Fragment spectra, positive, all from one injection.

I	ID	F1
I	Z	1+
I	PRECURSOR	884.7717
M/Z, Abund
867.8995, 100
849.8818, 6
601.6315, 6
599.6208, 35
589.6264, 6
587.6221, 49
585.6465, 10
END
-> Best ion formula, uncertain: C56H102NO6+. Some main peaks are unassigned, so the spectrum may be mixed. RT 1625 s.

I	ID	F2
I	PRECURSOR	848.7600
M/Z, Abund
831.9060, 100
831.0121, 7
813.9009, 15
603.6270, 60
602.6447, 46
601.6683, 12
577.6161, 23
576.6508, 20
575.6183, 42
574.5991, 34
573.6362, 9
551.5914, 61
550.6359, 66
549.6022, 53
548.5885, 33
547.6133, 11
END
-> Best ion formula, uncertain: C53H100NO6+. The selected precursor is its M+2 isotope peak. RT 1633 s.

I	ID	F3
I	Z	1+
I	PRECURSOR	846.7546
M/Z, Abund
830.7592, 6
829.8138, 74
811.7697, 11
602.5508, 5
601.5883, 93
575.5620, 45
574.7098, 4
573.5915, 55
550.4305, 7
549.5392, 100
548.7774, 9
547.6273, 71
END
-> Best ion formula, uncertain: C53H100NO6+. RT 1631 s.

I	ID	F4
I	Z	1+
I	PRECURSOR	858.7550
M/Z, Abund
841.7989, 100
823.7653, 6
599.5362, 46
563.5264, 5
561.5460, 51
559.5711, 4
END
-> The ion is C54H100NO6+. A better scan would help confirm this. Some main peaks are unassigned, so the spectrum may be mixed. RT 1623 s.

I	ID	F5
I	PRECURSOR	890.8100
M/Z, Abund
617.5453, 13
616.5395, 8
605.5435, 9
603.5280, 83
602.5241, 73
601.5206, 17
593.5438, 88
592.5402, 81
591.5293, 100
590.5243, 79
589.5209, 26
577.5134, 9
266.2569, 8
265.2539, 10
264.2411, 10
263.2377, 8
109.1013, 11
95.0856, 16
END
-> The ion is C56H106NO6+. The selected precursor is its M+2 isotope peak. RT 1681 s.

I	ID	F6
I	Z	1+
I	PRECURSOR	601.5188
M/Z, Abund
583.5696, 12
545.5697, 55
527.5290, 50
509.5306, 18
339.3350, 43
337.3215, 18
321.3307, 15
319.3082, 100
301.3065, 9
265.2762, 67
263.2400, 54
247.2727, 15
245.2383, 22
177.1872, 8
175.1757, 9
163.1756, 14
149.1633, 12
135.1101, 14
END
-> Best ion formula, uncertain: C39H69O4+. RT 1664 s.

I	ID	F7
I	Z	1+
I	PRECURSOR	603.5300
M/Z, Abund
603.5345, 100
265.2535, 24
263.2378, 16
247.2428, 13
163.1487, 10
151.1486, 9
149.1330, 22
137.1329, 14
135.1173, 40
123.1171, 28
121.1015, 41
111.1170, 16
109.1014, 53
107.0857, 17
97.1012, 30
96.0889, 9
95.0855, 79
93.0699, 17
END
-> Fragments with one fitting formula: 163.1487 C12H19+, 151.1486 C11H19+, 149.1330 C11H17+, 137.1329 C10H17+, 135.1173 C10H15+, 123.1171 C9H15+, 121.1015 C9H13+, 111.1170 C8H15+, 109.1014 C8H13+, 107.0857 C8H11+, 97.1012 C7H13+, 95.0855 C7H11+, 93.0699 C7H9+. Formula candidates: C34H71N2O6+ (score 0.41, explains 91%). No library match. RT 1668 s.

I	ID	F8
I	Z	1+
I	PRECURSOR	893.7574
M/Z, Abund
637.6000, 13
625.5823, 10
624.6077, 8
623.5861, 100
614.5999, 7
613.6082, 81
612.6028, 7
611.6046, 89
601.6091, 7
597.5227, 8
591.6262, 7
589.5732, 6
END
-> The ion is C56H102NaO6+. A better scan would help confirm this. RT 1681 s.

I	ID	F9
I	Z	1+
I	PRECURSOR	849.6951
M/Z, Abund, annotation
849.6961, 100, C53H94NaO6+ precursor
622.4913, 3, 
621.4874, 13, C39H66NaO4+
600.5097, 2, 
599.5057, 9, 
595.4713, 1, 
573.4890, 1, 
570.4595, 5, 
569.4560, 21, 
548.4771, 4, 
547.4742, 19, C35H63O4+
303.2305, 2, C18H32NaO2+
263.2378, 2, C18H31O+
211.2064, 1, C14H27O+
123.1170, 1, C9H15+
109.1014, 1, C8H13+
95.0855, 2, C7H11+
END
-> Best ion formula, uncertain: C53H94NaO6+. RT 1607 s.

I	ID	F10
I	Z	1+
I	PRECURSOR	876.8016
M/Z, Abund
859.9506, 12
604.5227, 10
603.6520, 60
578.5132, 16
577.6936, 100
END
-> The ion is C55H106NO6+. A better scan would help confirm this. RT 1687 s.

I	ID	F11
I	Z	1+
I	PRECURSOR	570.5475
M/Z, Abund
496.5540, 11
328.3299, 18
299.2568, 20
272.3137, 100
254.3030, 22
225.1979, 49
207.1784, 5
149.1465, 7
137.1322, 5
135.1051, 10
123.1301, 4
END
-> Best ion formula, uncertain: C35H72NO4+. A better scan would help confirm this. RT 1658 s.

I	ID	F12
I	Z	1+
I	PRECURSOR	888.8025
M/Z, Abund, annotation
871.8204, 63, 
853.8334, 9, 
615.5883, 13, 
603.5671, 11, 
601.5561, 100, C40H73O3+
591.5635, 80, 
589.5927, 75, C40H77O2+
587.5624, 5, C36H75O5+
575.5596, 7, 
END
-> Best ion formula, uncertain: C56H106NO6+. RT 1683 s.

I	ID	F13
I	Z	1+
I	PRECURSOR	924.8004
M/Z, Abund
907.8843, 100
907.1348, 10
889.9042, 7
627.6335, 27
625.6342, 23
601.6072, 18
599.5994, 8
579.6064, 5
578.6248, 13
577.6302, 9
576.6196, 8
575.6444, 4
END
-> Best ion formula, uncertain: C59H106NO6+. Some main peaks are unassigned, so the spectrum may be mixed. RT 1644 s.

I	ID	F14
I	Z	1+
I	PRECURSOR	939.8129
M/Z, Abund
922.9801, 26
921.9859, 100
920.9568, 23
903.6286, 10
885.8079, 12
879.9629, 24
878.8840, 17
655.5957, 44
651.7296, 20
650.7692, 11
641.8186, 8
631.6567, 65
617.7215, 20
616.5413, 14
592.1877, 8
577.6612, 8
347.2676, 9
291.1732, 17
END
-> Best ion formula, uncertain: C59H107N2O6+. Another ion of the same compound would help confirm this. RT 1644 s.

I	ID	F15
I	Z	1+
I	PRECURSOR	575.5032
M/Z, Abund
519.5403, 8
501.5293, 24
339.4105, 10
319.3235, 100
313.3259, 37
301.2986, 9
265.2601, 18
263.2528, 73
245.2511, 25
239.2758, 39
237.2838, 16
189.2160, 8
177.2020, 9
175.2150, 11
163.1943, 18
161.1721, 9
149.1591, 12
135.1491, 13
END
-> The ion is C37H67O4+. A better scan would help confirm this. RT 1635 s.

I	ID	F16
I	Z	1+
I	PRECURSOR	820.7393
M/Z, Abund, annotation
803.7700, 23, 
603.5946, 29, 
577.5671, 9, 
575.5632, 84, 
549.5229, 27, C36H69O3+
547.5286, 87, 
523.5198, 100, 
521.5644, 81, C36H73O+
END
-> The ion is C51H98NO6+. Class: Glycerolipids. A better scan would help confirm this. Estimated probability 0.98. RT 1631 s.

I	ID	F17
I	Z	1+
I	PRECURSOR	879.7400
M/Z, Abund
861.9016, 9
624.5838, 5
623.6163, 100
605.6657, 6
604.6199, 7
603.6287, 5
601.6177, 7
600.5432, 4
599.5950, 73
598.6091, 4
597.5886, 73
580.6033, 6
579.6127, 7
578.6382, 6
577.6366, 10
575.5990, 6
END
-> The ion is C55H100NaO6+. A better scan would help confirm this. RT 1666 s.

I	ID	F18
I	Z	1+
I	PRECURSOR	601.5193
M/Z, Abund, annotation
601.5199, 100, C39H69O4+ precursor
265.2536, 16, C18H33O+
263.2379, 20, C18H31O+
247.2430, 7, C18H31+
245.2273, 7, C18H29+
163.1488, 9, C12H19+
161.1331, 7, C12H17+
149.1330, 13, C11H17+
137.1330, 10, C10H17+
135.1173, 21, C10H15+
133.1016, 8, C10H13+
123.1172, 18, C9H15+
121.1016, 23, C9H13+
109.1014, 29, C8H13+
107.0858, 11, C8H11+
97.1012, 14, C7H13+
95.0856, 43, C7H11+
93.0699, 11, C7H9+
END
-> Likely formula C39H70O5 ([M+H-H2O]+, ion C39H69O4+). Estimated probability 0.84. RT 1635 s.

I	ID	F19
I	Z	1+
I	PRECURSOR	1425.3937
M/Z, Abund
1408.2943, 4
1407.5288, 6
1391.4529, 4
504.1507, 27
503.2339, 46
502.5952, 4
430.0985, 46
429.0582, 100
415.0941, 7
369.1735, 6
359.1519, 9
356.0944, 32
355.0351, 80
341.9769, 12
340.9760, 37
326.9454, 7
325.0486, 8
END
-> Reads as siloxane background ion. A better scan would help confirm this. Estimated probability 0.93. RT 1608 s.

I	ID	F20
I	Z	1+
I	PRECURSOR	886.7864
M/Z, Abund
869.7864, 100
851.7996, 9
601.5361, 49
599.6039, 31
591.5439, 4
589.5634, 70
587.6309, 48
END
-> Best ion formula, uncertain: C56H104NO6+. RT 1648 s.

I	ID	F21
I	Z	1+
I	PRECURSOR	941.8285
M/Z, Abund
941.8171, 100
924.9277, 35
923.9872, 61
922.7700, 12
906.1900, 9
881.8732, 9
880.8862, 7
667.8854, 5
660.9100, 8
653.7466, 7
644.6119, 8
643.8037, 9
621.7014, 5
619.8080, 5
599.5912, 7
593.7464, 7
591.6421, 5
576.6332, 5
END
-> Best ion formula, uncertain: C59H109N2O6+. Another ion of the same compound would help confirm this. RT 1669 s.

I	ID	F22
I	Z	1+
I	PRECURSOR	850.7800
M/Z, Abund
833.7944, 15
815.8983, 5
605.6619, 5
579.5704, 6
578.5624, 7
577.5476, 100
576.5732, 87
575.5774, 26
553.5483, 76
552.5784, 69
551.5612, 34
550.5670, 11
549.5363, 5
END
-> Best ion formula, uncertain: C53H102NO6+. The selected precursor is its M+2 isotope peak. RT 1666 s.

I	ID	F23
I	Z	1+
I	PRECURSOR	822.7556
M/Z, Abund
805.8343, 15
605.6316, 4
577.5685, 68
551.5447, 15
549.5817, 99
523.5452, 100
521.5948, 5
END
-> Best ion formula, uncertain: C51H100NO6+. A better scan would help confirm this. RT 1660 s.

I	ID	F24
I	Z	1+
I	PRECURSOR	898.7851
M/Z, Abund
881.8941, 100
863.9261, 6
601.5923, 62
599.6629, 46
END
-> The ion is C57H104NO6+. A better scan would help confirm this. RT 1637 s.

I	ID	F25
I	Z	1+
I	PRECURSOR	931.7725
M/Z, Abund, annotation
913.9230, 6, 
676.6130, 10, 
675.6261, 100, 
653.6440, 8, C42H85O4+
651.6310, 33, C42H83O4+
650.6301, 8, 
649.6506, 78, C43H85O3+
648.8563, 7, 
647.6451, 35, 
627.6632, 5, 
626.6409, 4, 
625.6038, 37, 
623.6865, 4, 
600.5450, 7, 
599.5756, 66, 
577.6137, 6, 
END
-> Likely formula C59H104O6 ([M+Na]+, ion C59H104NaO6+). Class: Glycerolipids. A better scan would help confirm this. Estimated probability 0.90. RT 1677 s.

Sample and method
Species: Homo sapiens
Acquired on: LTQ Velos ETD
Sample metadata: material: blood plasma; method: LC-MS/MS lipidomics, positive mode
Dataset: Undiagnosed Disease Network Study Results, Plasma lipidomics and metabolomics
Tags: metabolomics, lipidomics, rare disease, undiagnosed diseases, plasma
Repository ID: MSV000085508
